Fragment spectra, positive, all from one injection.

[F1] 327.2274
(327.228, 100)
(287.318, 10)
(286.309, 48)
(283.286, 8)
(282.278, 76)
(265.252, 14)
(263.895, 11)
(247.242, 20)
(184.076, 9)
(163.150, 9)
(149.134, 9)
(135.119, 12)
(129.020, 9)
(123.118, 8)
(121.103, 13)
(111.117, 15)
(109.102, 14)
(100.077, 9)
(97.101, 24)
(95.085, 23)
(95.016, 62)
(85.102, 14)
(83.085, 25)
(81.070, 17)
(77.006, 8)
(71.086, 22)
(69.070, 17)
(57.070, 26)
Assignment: No confident match or formula. It comes off at 5.4 min.

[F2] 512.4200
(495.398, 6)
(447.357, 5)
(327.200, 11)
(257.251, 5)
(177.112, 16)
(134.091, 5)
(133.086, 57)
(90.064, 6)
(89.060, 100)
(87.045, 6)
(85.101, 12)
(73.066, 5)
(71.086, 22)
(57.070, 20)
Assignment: No annotation. It comes off at 5.4 min.

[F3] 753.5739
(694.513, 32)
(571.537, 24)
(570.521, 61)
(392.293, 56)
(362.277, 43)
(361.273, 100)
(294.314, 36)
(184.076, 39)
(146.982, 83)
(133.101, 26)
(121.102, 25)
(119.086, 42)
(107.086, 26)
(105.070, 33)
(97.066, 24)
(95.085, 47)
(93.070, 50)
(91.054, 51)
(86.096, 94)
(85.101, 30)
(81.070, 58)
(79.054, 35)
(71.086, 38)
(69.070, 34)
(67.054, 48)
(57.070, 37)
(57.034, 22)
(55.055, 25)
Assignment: Not annotated. It comes off at 5.4 min.

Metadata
Instrument: Q Exactive
Study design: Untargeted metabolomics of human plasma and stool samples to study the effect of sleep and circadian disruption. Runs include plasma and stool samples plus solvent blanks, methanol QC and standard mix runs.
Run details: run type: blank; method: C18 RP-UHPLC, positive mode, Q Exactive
Project: ONR HumanStudy
Repository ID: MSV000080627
